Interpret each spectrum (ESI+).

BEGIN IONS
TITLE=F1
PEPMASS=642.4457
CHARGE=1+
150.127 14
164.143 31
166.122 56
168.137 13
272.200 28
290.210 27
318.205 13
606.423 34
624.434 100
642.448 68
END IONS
Precursor loses H2O to 624.434, 2 H2O to 606.423. Tentative formulas, best first: C37H60N3O6+, score 0.84. Assuming C37H60N3O6+: peaks explained: 624.434 C37H58N3O5+, 606.423 C37H56N3O4+, 318.205 C19H28NO3+, 290.210 C18H28NO2+, 272.200 C18H26NO+, 168.137 C10H18NO+, 166.122 C10H16NO+, 164.143 C11H18N+, 150.127 C10H16N+. It comes off at 453 s.

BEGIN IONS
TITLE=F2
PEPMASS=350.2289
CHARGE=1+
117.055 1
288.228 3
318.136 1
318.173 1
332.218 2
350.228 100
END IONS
Best ion formula, uncertain: C18H33NNaO4+. It comes off at 473 s.
Peaks:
- m/z 350.228 C18H33NNaO4+ precursor
- m/z 332.218 C18H31NNaO3+
- m/z 288.228 C17H31NNaO+
- m/z 117.055 C5H9O3+

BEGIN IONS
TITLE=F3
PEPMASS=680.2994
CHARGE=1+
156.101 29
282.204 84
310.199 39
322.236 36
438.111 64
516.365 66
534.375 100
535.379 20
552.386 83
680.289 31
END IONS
Fragments with one fitting formula: 156.101 C8H14NO2+. It comes off at 482 s.

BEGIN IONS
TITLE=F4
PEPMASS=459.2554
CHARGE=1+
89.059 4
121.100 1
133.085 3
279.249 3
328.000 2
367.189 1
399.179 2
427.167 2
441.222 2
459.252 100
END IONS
Fragments with one fitting formula: 133.085 C6H13O3+, 121.100 C9H13+, 89.059 C4H9O2+. It comes off at 448 s.

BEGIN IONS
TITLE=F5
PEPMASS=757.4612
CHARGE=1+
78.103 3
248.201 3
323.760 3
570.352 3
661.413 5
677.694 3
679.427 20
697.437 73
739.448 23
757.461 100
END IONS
Likely formula C42H64N2O10 ([M+H]+, ion C42H65N2O10+). It comes off at 481 s.
Chance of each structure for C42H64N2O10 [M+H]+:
- CNCCNCC1(O)C2OC(=O)C=C2C2C(CC3(O)C2(C)CCC2C3(O)CC3CC(C(C)C4CCCC4)CCC4C(O)CCC2(C=O)C34OC(C)=O)C1O (in silico) 5%
- CNCCNCC1(O)C2OC(=O)C=C2C2C(CC3(OC(C)=O)C2(C)CCC2C3(O)CC3CC(C(C)C4CCCC4)CCC4C(O)CCC2(C=O)C34O)C1O (in silico) 3%
- CNCCNCC1(O)C2OC(=O)C=C2C2C(CC3(O)C2(C)CCC2C3(O)CC3CC(C(C)C4CCCC4)CCC4C(OC(C)=O)CCC2(C=O)C34O)C1O (in silico) 3%
- not listed 89%
Peaks:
- m/z 757.461 C42H65N2O10+ precursor
- m/z 739.448 C42H63N2O9+
- m/z 697.437 C40H61N2O8+
- m/z 679.427 C40H59N2O7+

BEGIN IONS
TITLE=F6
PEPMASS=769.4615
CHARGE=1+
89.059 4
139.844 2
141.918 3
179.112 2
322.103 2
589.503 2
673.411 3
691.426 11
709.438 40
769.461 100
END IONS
Precursor loses C2H4O2 to 709.438. Fragments with one fitting formula: 89.059 C4H9O2+. It comes off at 456 s.

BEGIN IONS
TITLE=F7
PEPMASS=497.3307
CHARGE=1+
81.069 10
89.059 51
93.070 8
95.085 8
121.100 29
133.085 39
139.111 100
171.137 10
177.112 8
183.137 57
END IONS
Likely formula C24H48O10 ([M+H]+, ion C24H49O10+). Likely class: Fatty Acyls. It comes off at 449 s.
Peaks:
- m/z 183.137 C11H19O2+
- m/z 177.112 C8H17O4+
- m/z 171.137 C10H19O2+
- m/z 139.111 C9H15O+
- m/z 133.085 C6H13O3+
- m/z 121.100 C9H13+
- m/z 95.085 C7H11+
- m/z 93.070 C7H9+
- m/z 89.059 C4H9O2+
- m/z 81.069 C6H9+

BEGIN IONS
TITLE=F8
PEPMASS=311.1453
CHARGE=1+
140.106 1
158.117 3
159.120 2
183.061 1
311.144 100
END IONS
Best ion formula, uncertain: C14H24NaO6+. Another ion of the same compound would help confirm this. It comes off at 469 s.

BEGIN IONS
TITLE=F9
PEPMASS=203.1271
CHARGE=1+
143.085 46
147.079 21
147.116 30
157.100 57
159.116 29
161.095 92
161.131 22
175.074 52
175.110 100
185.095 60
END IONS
Ion formula C10H19O4+; adduct and structure open. May be an in-source fragment. It comes off at 483 s.

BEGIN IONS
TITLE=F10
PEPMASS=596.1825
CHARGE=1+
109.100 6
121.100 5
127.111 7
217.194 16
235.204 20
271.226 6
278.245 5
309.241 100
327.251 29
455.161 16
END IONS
Precursor loses C2H8NO4P to 455.161. Fragments with one fitting formula: 127.111 C8H15O+, 121.100 C9H13+, 109.100 C8H13+. It comes off at 478 s.

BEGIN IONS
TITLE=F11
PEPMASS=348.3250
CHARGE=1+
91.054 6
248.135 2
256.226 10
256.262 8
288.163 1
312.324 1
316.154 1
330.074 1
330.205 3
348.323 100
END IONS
Ion formula C23H42NO+; adduct and structure open. This scan alone may not settle the call. It comes off at 451 s.

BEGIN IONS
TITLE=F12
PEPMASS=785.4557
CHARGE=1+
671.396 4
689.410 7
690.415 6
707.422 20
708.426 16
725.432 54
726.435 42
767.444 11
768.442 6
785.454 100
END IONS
Precursor loses H2O to 767.444, C2H4O2 to 725.432. It comes off at 459 s.

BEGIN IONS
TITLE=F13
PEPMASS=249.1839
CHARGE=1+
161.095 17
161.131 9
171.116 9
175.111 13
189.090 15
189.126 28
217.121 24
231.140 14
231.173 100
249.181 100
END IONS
Precursor loses H2O to 231.173. Tentative formulas, best first: C16H25O2+, score 0.91. If right, neutral C16H24O2, [M+H]+. Assuming C16H25O2+: fragments: 231.173 C16H23O+, 189.126 C13H17O+, 175.111 C12H15O+, 171.116 C13H15+, 161.131 C12H17+, 161.095 C11H13O+. It comes off at 480 s.

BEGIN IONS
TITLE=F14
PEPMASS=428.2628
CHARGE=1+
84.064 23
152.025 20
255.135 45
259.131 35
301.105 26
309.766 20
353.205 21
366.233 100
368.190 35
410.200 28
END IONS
Ion formula C22H38NO7+; adduct and structure open. This scan alone may not settle the call. It comes off at 454 s.

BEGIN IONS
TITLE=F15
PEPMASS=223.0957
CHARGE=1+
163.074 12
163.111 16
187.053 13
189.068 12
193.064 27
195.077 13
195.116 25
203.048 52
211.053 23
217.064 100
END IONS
Ion formula C12H15O4+; adduct and structure open. This scan alone may not settle the call. It comes off at 466 s.

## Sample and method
Source given for the study: environmental samples
Mass spectrometer: LTQ Orbitrap Elite
Study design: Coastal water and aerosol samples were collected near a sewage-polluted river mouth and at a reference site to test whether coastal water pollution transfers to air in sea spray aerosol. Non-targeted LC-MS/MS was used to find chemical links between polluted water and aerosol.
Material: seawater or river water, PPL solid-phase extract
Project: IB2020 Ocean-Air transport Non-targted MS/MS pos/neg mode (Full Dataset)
